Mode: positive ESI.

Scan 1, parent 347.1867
301.1785 (286, C19H25O3+), 287.1646 (33), 285.1830 (30), 283.1682 (128, C19H23O2+), 273.1845 (999, C18H25O2+), 259.1669 (66, C17H23O2+), 255.1730 (143, C18H23O+), 241.1600 (66), 239.1436 (32), 213.1264 (44, C15H17O+), 211.1494 (31), 189.1628 (30), 175.1107 (32), 173.0955 (41, C12H13O+), 163.1129 (30), 161.0943 (37), 137.0595 (52, C8H9O2+), 121.0637 (89, C8H9O+), 119.0858 (63, C9H11+), 95.0841 (96, C7H11+), 81.0688 (33), 57.0314 (30)
Call: Likely formula C20H26O5 ([M+H]+, ion C20H27O5+). Confidence 0.84. RT = 295 s

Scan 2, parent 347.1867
273.1833 (339, C18H25O2+), 211.1478 (237, C16H19+), 173.1311 (249, C13H17+), 167.0841 (332, C13H11+), 157.1003 (557, C12H13+), 151.0736 (291, C9H11O2+), 143.0848 (316, C11H11+), 137.0594 (591, C8H9O2+), 133.0994 (277, C10H13+), 121.1007 (483, C9H13+), 121.0633 (478, C8H9O+), 119.0852 (355, C9H11+), 111.0794 (184, C7H11O+), 109.0635 (999, C7H9O+), 107.0838 (228, C8H11+), 105.0692 (648, C8H9+), 97.0634 (321, C6H9O+), 95.0844 (306, C7H11+), 93.0687 (303, C7H9+), 81.0693 (415, C6H9+), 79.0529 (254, C6H7+), 69.0331 (208, C4H5O+)
Call: Likely formula C20H26O5 ([M+H]+, ion C20H27O5+). Confidence 0.85. RT = 296 s

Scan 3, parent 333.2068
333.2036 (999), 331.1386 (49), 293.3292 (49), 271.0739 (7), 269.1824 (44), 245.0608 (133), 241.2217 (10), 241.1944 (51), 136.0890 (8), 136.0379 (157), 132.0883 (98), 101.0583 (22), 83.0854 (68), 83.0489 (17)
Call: Ion formula C20H29O4+; adduct and structure open. This scan alone may not settle the call. RT = 296 s

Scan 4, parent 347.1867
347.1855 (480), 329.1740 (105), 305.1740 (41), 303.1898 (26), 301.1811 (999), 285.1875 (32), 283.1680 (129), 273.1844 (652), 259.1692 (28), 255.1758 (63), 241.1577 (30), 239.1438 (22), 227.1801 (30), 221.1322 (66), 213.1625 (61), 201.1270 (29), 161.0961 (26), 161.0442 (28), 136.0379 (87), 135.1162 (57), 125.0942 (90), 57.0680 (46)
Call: Likely formula C20H26O5 ([M+H]+, ion C20H27O5+). RT = 297 s

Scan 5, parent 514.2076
514.2058 (999, precursor), 487.2125 (64), 486.2115 (372), 468.2004 (223, C25H27N5NaO3+), 417.1503 (50), 399.1833 (34), 399.1413 (43), 394.1447 (43, C18H21N5NaO4+), 389.1580 (86), 386.1470 (44), 367.1754 (106), 367.1393 (62), 366.1553 (41), 339.1417 (126), 326.1333 (87, C17H21NNaO4+), 298.1138 (47), 298.0789 (49), 270.1208 (120), 236.0794 (56), 227.0419 (65, C10H8N2NaO3+), 122.0427 (39), 70.0642 (58, C4H8N+)
Call: Likely formula C26H29N5O5 ([M+Na]+, ion C26H29N5NaO5+). This ion alone may not settle the call. Confidence 0.89. RT = 298 s

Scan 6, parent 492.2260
248.1030 (22), 217.0959 (63, C12H13N2O2+), 203.0808 (32), 199.0854 (21), 191.1173 (25), 187.0511 (31), 177.0658 (191, C9H9N2O2+), 172.1108 (36), 149.0705 (23), 148.0388 (114, C8H6NO2+), 120.0802 (553, C8H10N+), 120.0432 (203, C7H6NO+), 70.0643 (999, C4H8N+), 44.0485 (30)
Call: Tentative composition C26H30N5O5+. Confidence 0.68. RT = 298 s

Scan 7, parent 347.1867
273.1836 (878, C18H25O2+), 259.0611 (403), 207.1152 (451), 185.1307 (423, C14H17+), 169.1019 (442), 159.1165 (410, C12H15+), 147.0432 (395, C9H7O2+), 145.1011 (581, C11H13+), 137.0594 (999, C8H9O2+), 136.0385 (709), 135.0804 (391, C9H11O+), 123.0786 (651, C8H11O+), 121.0645 (578, C8H9O+), 119.0857 (513, C9H11+), 115.0556 (328), 109.0636 (325, C7H9O+), 105.0688 (771, C8H9+), 95.0845 (544, C7H11+), 93.0685 (398, C7H9+), 85.0280 (341, C4H5O2+), 67.0545 (626, C5H7+), 45.0317 (465)
Call: Likely formula C20H26O5 ([M+H]+, ion C20H27O5+). Confidence 0.82. RT = 298 s

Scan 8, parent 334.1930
266.1285 (999, C16H16N3O+), 264.1135 (702), 238.0975 (103, C14H12N3O+), 237.0881 (142, C14H11N3O+•), 219.0913 (84, C15H11N2+), 197.0683 (78, C12H9N2O+), 170.0822 (76), 169.0752 (226, C11H9N2+), 168.0680 (153, C11H8N2+•), 150.0775 (365, C8H10N2O+•), 149.0704 (603, C8H9N2O+), 137.0703 (171, C7H9N2O+), 136.0625 (234, C7H8N2O+•), 132.0423 (105), 130.0639 (591, C9H8N+), 121.0758 (146, C7H9N2+), 117.0569 (144, C8H7N+•), 94.0642 (134, C6H8N+), 81.0443 (212, C4H5N2+), 70.0647 (81, C4H8N+), 69.0688 (133, C5H9+), 41.0375 (157, C3H5+)
Call: Tentative composition C21H24N3O+. This scan alone may not settle the call. Confidence 0.83. RT = 300 s

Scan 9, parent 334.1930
266.1288 (999, C16H16N3O+), 265.1209 (113, C16H15N3O+•), 264.1135 (438), 237.1232 (116, C15H15N3+•), 237.0895 (307, C14H11N3O+•), 209.1048 (120, C14H13N2+), 208.0865 (144, C13H10N3+), 184.1116 (88, C13H14N+), 169.0767 (131), 168.0678 (149, C11H8N2+•), 150.0786 (229, C8H10N2O+•), 149.0708 (902, C8H9N2O+), 137.0699 (86, C7H9N2O+), 136.0623 (212, C7H8N2O+•), 130.0647 (557, C9H8N+), 121.0753 (253, C7H9N2+), 108.0435 (135, C6H6NO+), 104.0479 (153, C7H6N+), 81.0442 (124, C4H5N2+), 79.0532 (168, C6H7+), 69.0692 (305, C5H9+), 41.0374 (173, C3H5+)
Call: Tentative composition C21H24N3O+. This scan alone may not settle the call. Confidence 0.81. RT = 302 s

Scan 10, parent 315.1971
258.9456 (146), 227.1763 (162), 225.1610 (136, C17H21+), 209.1291 (172), 195.1175 (240), 183.1161 (741, C14H15+), 171.1167 (347, C13H15+), 169.1015 (613), 161.9826 (215), 161.0934 (233), 153.0680 (337, C12H9+), 115.0530 (295, C9H7+), 109.0634 (170, C7H9O+), 106.0274 (247), 105.0692 (192, C8H9+), 93.0686 (203, C7H9+), 91.0533 (195, C7H7+), 81.0694 (999, C6H9+), 79.0535 (308, C6H7+), 67.0538 (587, C5H7+), 55.0541 (150, C4H7+), 55.0163 (281)
Call: Likely formula C20H26O3 ([M+H]+, ion C20H27O3+). Confidence 0.84. RT = 302 s.
Candidates for C20H26O3 [M+H]+, with the chance of each: CC12CCC(=O)C=C1C=CC1C2CCC2(C)C(OC=O)CCC12 33%; CC(=O)OC1CCC2C3C=CC4=CC(=O)CCC4C3CCC12C 11%; CC12CC=C3C4=C(CCC3C1CCC2=O)CC1(CC4)OCCO1 10%; CC(=O)OCC12CCC3C4CCC=CC4=CCC3C1CCC2=O 5%; not listed 41%

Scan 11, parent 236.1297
236.1281 (999, precursor), 218.1163 (212, C13H16NO2+), 190.1199 (49), 180.0636 (176, C9H10NO3+), 178.1222 (41, C11H16NO+), 168.0656 (35), 166.0485 (254, C8H8NO3+), 164.0843 (46), 162.0525 (39), 160.0732 (51), 156.0656 (37), 155.0784 (128), 142.0899 (39), 139.0391 (43, C7H7O3+), 138.0536 (674, C7H8NO2+), 136.0542 (82), 122.0956 (40, C8H12N+), 116.0381 (46), 111.0433 (103, C6H7O2+), 106.0632 (62), 98.0961 (78, C6H12N+), 81.0691 (35, C6H9+)
Call: Likely formula C13H17NO3 ([M+H]+, ion C13H18NO3+). Confidence 0.84. RT = 303 s

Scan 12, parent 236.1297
236.1281 (176, precursor), 182.0802 (244, C9H12NO3+), 164.1038 (234), 162.0513 (150), 150.0551 (265), 148.0387 (258, C8H6NO2+), 138.0535 (999, C7H8NO2+), 136.0529 (387), 123.0643 (147), 123.0432 (147, C7H7O2+), 111.0428 (826, C6H7O2+), 110.0582 (245), 106.0632 (178), 105.0689 (151, C8H9+), 98.0958 (312, C6H12N+), 83.0477 (181, C5H7O+), 83.0131 (151, C4H3O2+), 82.9785 (179), 81.0692 (442, C6H9+), 56.9640 (285), 55.0532 (512, C4H7+), 43.0167 (254, C2H3O+)
Call: Likely formula C13H17NO3 ([M+H]+, ion C13H18NO3+). Confidence 0.78. RT = 303 s

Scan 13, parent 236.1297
193.0521 (155), 155.0846 (176, C12H11+), 117.0559 (168, C8H7N+•), 114.0462 (183, C9H6+•), 111.0427 (146, C6H7O2+), 110.0581 (441), 105.0687 (290, C8H9+), 94.0636 (220, C6H8N+), 92.0484 (550, C6H6N+), 91.0529 (331, C7H7+), 82.0638 (277, C5H8N+), 80.0119 (204, C4H2NO+), 79.0533 (302, C6H7+), 73.0001 (291), 67.0524 (296), 65.0384 (809, C5H5+), 56.9638 (600), 55.0538 (999, C4H7+), 53.0377 (312, C4H5+), 43.0164 (496), 42.0328 (249, C2H4N+), 41.0378 (507, C3H5+)
Call: Likely formula C13H17NO3 ([M+H]+, ion C13H18NO3+). Confidence 0.82. RT = 303 s

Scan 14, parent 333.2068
315.1958 (262), 287.1997 (294, C19H27O2+), 269.1902 (516), 266.1294 (337), 255.1730 (274, C18H23O+), 251.1784 (206, C19H23+), 241.1955 (302), 227.1778 (350, C17H23+), 213.1269 (227, C15H17O+), 175.1485 (321), 171.1168 (322, C13H15+), 159.1167 (999, C12H15+), 157.1006 (319, C12H13+), 147.1147 (251), 145.1002 (223, C11H13+), 133.1002 (216, C10H13+), 131.0843 (472, C10H11+), 119.0845 (428, C9H11+), 109.0999 (213, C8H13+), 105.0692 (223, C8H9+), 95.0489 (751, C6H7O+), 81.0691 (472, C6H9+)
Call: Likely formula C20H28O4 ([M+H]+, ion C20H29O4+). Confidence 0.90. RT = 303 s

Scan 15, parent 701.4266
701.4277 (355, precursor), 698.4772 (22), 683.8124 (25), 683.4081 (38), 665.4093 (22), 647.3896 (88, C40H55O7+), 629.3778 (103, C40H53O6+), 601.3820 (34), 567.3852 (27), 565.3706 (38), 343.1197 (66), 333.2057 (627, C20H29O4+), 316.0997 (21), 315.1953 (999, C20H27O3+), 297.1832 (36), 287.1989 (237, C19H27O2+), 273.1829 (46, C18H25O2+), 269.1893 (125, C19H25O+), 255.1761 (99), 229.1546 (49), 173.1296 (96), 151.1110 (32)
Call: Tentative composition C40H61O10+. Confidence 0.58. RT = 303 s

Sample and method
Species: Aspergillus parvulus
Mass spectrometer: 6545 Q-TOF LC/MS
Medium: malt extract autolysate agar (Oxoid)
Strain: IBT 22039
Setting: agar plate screening
Dataset: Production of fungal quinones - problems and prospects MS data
